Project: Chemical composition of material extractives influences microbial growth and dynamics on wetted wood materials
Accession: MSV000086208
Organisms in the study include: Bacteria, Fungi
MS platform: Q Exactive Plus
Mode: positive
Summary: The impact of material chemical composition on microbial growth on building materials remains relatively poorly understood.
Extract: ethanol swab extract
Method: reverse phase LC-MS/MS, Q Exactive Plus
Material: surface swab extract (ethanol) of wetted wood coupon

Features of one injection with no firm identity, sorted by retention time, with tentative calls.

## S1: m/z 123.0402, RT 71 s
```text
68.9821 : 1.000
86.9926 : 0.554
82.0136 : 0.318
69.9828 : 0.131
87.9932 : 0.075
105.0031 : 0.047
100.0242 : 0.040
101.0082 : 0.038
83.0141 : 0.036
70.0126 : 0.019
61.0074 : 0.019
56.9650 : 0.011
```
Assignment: Ion formula probably C5H8NaO2+. This ion alone may not settle the call. Much of the strong signal is not assigned to this ion.

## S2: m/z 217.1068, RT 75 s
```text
116.0704 : 1.000
155.0699 : 0.823
173.0806 : 0.748
70.0650 : 0.481 [C4H8N+]
217.1067 : 0.432 [precursor]
111.0439 : 0.426
74.0599 : 0.257 [C3H8NO+]
189.0970 : 0.210
170.0294 : 0.208
83.0488 : 0.177 [C5H7O+]
152.0189 : 0.155
200.1029 : 0.134
85.0282 : 0.125
171.0317 : 0.125
84.9594 : 0.124
101.0597 : 0.094
69.0697 : 0.093 [C5H9+]
142.0346 : 0.086
153.0204 : 0.080
84.0443 : 0.078 [C4H6NO+]
172.0273 : 0.078
124.0243 : 0.074
188.0403 : 0.068
157.0713 : 0.063
131.0550 : 0.040
198.0248 : 0.040
189.0416 : 0.035
99.0288 : 0.034
```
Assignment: [M+Na]+ of C9H14N4O; best candidate, uncertain: Azimexon, CC(C)(N1CC1C#N)N1CC1C(N)=O. (p = 0.58).
Possible structures for C9H14N4O [M+Na]+ (probability): Azimexon, CC(C)(N1CC1C#N)N1CC1C(N)=O 0.58; other 0.42

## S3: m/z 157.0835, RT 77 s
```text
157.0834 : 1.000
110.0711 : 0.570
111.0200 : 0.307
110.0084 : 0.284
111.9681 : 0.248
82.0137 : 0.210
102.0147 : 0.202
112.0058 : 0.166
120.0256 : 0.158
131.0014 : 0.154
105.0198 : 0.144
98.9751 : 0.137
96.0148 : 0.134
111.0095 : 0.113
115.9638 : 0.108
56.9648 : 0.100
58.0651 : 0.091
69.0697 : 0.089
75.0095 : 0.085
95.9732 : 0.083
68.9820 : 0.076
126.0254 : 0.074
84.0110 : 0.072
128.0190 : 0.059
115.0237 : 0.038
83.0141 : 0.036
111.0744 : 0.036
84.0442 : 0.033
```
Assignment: Ion formula probably C6H14NaO3+. A better scan would help confirm this. Much of the strong signal is not assigned to this ion.

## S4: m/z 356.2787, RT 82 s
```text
118.0858 : 1.000
161.0959 : 0.947 [C11H13O+]
205.0680 : 0.832
249.1846 : 0.789
184.0635 : 0.513
177.0909 : 0.410 [C11H13O2+]
176.1192 : 0.349
148.0603 : 0.260
175.0576 : 0.238
104.1069 : 0.198
118.0776 : 0.185
81.0333 : 0.158 [C5H5O+]
84.0441 : 0.096
130.0493 : 0.090
85.0281 : 0.086 [C4H5O2+]
162.0988 : 0.053
72.0808 : 0.053
115.0387 : 0.050 [C5H7O3+]
138.0552 : 0.045
160.1252 : 0.045
69.0332 : 0.044 [C4H5O+]
324.9244 : 0.043
175.1095 : 0.042 [C12H15O+]
319.3213 : 0.042
129.1021 : 0.042
261.7893 : 0.042
70.0652 : 0.038
79.9616 : 0.036
```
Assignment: Ion formula probably C20H38NO4+. A better scan would help confirm this. (p = 0.76)

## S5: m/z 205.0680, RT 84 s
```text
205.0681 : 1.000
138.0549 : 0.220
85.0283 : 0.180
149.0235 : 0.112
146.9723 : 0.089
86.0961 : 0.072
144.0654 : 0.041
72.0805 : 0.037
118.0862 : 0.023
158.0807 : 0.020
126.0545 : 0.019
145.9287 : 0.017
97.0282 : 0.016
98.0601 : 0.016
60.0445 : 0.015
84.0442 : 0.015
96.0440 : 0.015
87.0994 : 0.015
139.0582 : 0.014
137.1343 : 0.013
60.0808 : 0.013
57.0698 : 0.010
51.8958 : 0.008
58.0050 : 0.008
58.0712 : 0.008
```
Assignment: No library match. No formula scored well. Small ions: 60.0445 C2H6NO+.

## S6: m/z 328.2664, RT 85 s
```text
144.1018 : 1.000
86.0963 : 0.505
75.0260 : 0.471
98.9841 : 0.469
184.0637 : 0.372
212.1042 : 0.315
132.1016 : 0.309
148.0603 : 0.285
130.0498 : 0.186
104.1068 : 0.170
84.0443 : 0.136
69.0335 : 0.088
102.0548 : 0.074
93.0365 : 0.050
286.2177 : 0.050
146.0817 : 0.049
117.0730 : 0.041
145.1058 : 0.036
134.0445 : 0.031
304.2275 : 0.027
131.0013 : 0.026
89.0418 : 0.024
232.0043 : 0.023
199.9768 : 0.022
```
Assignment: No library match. No formula scored well. Small ions: 104.1068 C5H14NO+, 102.0548 C4H8NO2+, 86.0963 C5H12N+. Often a marker: 104.1068 (choline), 86.0963 (leucine or isoleucine immonium); isomers are possible.

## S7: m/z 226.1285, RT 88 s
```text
85.0284 : 1.000 [C4H5O2+]
97.0284 : 0.492 [C5H5O2+]
61.0286 : 0.315 [C2H5O2+]
127.0389 : 0.234 [C6H7O3+ (loss of C2H13NO3)]
145.0495 : 0.230 [C6H9O4+ (loss of C2H11NO2)]
91.0389 : 0.205 [C3H7O3+]
69.0335 : 0.197 [C4H5O+]
81.0335 : 0.186 [C5H5O+]
115.0390 : 0.177 [C5H7O3+]
73.0285 : 0.165 [C3H5O2+]
104.1068 : 0.078
57.0339 : 0.076 [C3H5O+]
99.0439 : 0.068 [C5H7O2+]
133.0494 : 0.057 [C5H9O4+ (loss of C3H11NO2)]
109.0282 : 0.054 [C6H5O2+]
125.0236 : 0.049
163.0602 : 0.048 [C6H11O5+ (loss of C2H9NO)]
55.0180 : 0.041 [C3H3O+]
87.0440 : 0.038
86.0317 : 0.023
153.0542 : 0.021
167.0698 : 0.021
103.0387 : 0.020
71.0492 : 0.019
71.0127 : 0.018
87.0247 : 0.018
149.1325 : 0.016
98.0317 : 0.015
```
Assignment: [M+NH4]+ of C8H16O6; a weak lead is Eleutheroside C, CCOC1OC(CO)C(O)C(O)C1O or something close to it. Likely class: Organooxygen compounds. (p = 0.62).
Possible structures for C8H16O6 [M+NH4]+ (probability): Eleutheroside C, CCOC1OC(CO)C(O)C(O)C1O 0.62; 5-ethoxy-2-(hydroxymethyl)oxane-3,4,5-triol, CCOC1(O)COC(CO)C(O)C1O 0.05; other 0.33

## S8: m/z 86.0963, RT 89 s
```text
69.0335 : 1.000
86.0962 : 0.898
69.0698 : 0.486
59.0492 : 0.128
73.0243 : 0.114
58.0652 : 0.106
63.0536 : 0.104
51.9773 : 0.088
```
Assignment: Composition C5H12N+; not identified further. A better scan would help confirm this.

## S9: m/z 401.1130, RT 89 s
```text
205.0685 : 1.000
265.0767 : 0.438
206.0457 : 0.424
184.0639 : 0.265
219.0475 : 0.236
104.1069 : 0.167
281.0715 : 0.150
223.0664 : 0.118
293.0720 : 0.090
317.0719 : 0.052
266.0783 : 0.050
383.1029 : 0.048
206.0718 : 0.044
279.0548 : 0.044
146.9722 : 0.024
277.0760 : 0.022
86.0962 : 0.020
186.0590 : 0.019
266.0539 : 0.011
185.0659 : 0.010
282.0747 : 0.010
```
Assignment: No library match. Ranked ion formulas (unconfirmed): C15H21N4O7S+ (score 0.34, explains 100%). Small ions: 104.1069 C5H14NO+. Often a marker: 104.1069 (choline); isomers are possible.

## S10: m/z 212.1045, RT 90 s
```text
212.1045 : 1.000 [precursor]
124.9998 : 0.732 [C2H6O4P+ (loss of C5H13N)]
86.0964 : 0.575 [C5H12N+]
153.0310 : 0.232 [C4H10O4P+ (loss of C3H9N)]
184.0733 : 0.204 [C5H15NO4P+ phosphocholine head group]
60.0810 : 0.138 [C3H10N+ protonated trimethylamine]
81.0333 : 0.032 [C5H5O+]
87.0996 : 0.022
71.0729 : 0.022
104.1070 : 0.021
```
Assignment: [M]+ of C7H19NO4P, probably 2-[ethoxy(hydroxy)phosphoryl]oxyethyl-trimethylazanium, CCOP(=O)(O)OCC[N+](C)(C)C. (p = 0.79).
Possible structures for C7H19NO4P [M]+ (probability): 2-[ethoxy(hydroxy)phosphoryl]oxyethyl-trimethylazanium, CCOP(=O)(O)OCC[N+](C)(C)C 0.79; other 0.21

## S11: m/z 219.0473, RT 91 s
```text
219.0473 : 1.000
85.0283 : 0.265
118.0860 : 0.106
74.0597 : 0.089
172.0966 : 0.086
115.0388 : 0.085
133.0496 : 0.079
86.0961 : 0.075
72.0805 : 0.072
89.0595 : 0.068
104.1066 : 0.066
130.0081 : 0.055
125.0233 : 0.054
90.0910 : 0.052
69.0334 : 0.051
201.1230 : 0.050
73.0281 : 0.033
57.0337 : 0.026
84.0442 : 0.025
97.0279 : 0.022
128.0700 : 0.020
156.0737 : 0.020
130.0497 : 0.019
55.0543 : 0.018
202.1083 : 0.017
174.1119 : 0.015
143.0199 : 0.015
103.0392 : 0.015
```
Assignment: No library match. No formula scored well. Small ions: 89.0595 C4H9O2+, 73.0281 C3H5O2+, 57.0337 C3H5O+, 55.0543 C4H7+. Often a marker: 89.0595 (polyethylene glycol unit); isomers are possible.

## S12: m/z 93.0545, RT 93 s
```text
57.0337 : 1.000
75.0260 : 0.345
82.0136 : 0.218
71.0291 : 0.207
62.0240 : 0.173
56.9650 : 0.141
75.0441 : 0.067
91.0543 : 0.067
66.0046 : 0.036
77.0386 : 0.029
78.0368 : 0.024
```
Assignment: [M+H]+ of C3H8O3; best candidate, uncertain: Glycerol, OCC(O)CO. Much of the strong signal is not assigned to this ion.

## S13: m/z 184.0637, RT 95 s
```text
104.1068 : 1.000 [C5H14NO+ choline]
184.0636 : 0.867 [precursor]
69.0335 : 0.105 [C4H5O+]
86.0961 : 0.043 [C5H12N+ (loss of H2O4S)]
105.1102 : 0.039
83.0491 : 0.030
85.0283 : 0.020
147.0649 : 0.017
111.0442 : 0.017
```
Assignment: [M+H]+ of C5H13NO4S, probably choline sulfate, C[N+](C)(C)CCOS(=O)(=O)[O-]. (p = 0.80).
Possible structures for C5H13NO4S [M+H]+ (probability): choline sulfate, C[N+](C)(C)CCOS(=O)(=O)[O-] 0.80; other 0.20

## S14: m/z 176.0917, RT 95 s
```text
84.0443 : 1.000 [C4H6NO+ (loss of C3H8O3)]
130.0497 : 0.613 [C5H8NO3+ (loss of C2H6O)]
130.0861 : 0.500 [C6H12NO2+ (loss of CH2O2)]
149.0231 : 0.110
176.0915 : 0.104 [precursor]
131.0337 : 0.079 [C5H7O4+ (loss of C2H7N)]
85.0283 : 0.065 [C4H5O2+ (loss of C3H9NO2)]
85.0476 : 0.032
159.0649 : 0.029
56.0497 : 0.026
131.0903 : 0.024
131.0533 : 0.022
102.0549 : 0.015
```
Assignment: [M+H]+ of C7H13NO4, probably Poly(gamma-ethyl L-glutamate), CCOC(=O)CCC(N)C(=O)O. Likely class: Carboxylic acids and derivatives. (p = 0.77).
Possible structures for C7H13NO4 [M+H]+ (probability): Poly(gamma-ethyl L-glutamate), CCOC(=O)CCC(N)C(=O)O 0.77; other 0.23

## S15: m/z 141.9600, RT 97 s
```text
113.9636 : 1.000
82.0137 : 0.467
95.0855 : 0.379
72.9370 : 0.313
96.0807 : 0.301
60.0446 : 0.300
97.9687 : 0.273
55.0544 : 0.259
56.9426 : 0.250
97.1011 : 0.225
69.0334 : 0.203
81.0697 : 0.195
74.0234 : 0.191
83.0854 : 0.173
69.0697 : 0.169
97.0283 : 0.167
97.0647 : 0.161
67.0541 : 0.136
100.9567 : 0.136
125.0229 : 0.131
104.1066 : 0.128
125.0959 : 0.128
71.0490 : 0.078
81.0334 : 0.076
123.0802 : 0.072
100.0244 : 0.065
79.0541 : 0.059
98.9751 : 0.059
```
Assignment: Likely iron adduct ion: FeC3H4NO2+. A better scan would help confirm this. (p = 0.92)

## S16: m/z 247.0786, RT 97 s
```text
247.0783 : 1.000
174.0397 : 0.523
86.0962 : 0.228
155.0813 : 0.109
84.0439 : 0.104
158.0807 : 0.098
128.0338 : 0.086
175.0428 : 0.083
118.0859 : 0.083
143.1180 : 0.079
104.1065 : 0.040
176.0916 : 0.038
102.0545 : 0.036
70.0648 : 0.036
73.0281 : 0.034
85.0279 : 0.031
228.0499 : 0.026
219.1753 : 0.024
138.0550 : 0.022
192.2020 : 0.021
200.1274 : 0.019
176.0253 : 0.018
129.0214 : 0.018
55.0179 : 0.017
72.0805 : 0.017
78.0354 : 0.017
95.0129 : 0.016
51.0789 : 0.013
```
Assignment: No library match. No formula scored well. Small ions: 102.0545 C4H8NO2+, 73.0281 C3H5O2+, 70.0648 C4H8N+.

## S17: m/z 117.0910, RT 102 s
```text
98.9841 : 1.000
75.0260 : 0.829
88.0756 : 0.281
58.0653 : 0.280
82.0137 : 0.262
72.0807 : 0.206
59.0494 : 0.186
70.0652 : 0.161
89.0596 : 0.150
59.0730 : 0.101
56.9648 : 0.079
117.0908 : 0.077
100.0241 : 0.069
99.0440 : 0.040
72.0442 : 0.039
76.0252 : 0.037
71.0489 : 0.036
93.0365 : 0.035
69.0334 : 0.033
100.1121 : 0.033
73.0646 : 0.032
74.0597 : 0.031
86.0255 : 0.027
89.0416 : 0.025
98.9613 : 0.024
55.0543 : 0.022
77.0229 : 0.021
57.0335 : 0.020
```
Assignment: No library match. No formula scored well. Precursor loses C2H4 to 89.0596. Small ions: 89.0596 C4H9O2+, 88.0756 C4H10NO+, 72.0807 C4H10N+, 70.0652 C4H8N+, 59.0494 C3H7O+, 58.0653 C3H8N+. Often a marker: 70.0652 (proline immonium); isomers are possible.

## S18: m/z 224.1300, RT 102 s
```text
224.1278 : 1.000 [precursor]
165.0545 : 0.882 [C9H9O3+ (loss of C3H9N)]
60.0809 : 0.835 [C3H10N+]
115.0389 : 0.519 [C5H7O3+]
149.0232 : 0.411
81.0334 : 0.378 [C5H5O+]
85.0283 : 0.318 [C4H5O2+]
147.0439 : 0.310 [C9H7O2+ (loss of C3H11NO)]
73.0283 : 0.298 [C3H5O2+]
123.0439 : 0.250 [C7H7O2+]
133.0494 : 0.238
97.0284 : 0.229 [C5H5O2+]
69.0335 : 0.206 [C4H5O+]
129.1384 : 0.189
153.0544 : 0.185 [C8H9O3+ (loss of C4H9N)]
119.0490 : 0.170 [C8H7O+]
57.0337 : 0.094 [C3H5O+]
87.0441 : 0.090 [C4H7O2+]
95.0491 : 0.085 [C6H7O+]
125.0232 : 0.081 [C6H5O3+ (loss of C6H13N)]
150.0263 : 0.058
177.0543 : 0.057
166.0578 : 0.041
61.0283 : 0.038 [C2H5O2+]
67.0542 : 0.038 [C5H7+]
97.0648 : 0.034
120.0807 : 0.033
71.0126 : 0.033
```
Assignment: Ion formula probably C12H18NO3+. (p = 0.81)

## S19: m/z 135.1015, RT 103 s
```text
73.0647 : 1.000 [C4H9O+ (loss of C2H6O2)]
89.0596 : 0.224 [C4H9O2+ (loss of C2H6O)]
91.0541 : 0.061
74.0680 : 0.047
117.0910 : 0.035
107.0490 : 0.030
99.9350 : 0.019
118.0318 : 0.015
55.0544 : 0.012
95.0490 : 0.012
59.0493 : 0.011
```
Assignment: [M+H]+ of C6H14O3, probably 2-(2-Ethoxyethoxy)ethanol, CCOCCOCCO. Likely class: Organooxygen compounds. (p = 0.80).
Possible structures for C6H14O3 [M+H]+ (probability): 2-(2-Ethoxyethoxy)ethanol, CCOCCOCCO 0.80; other 0.20
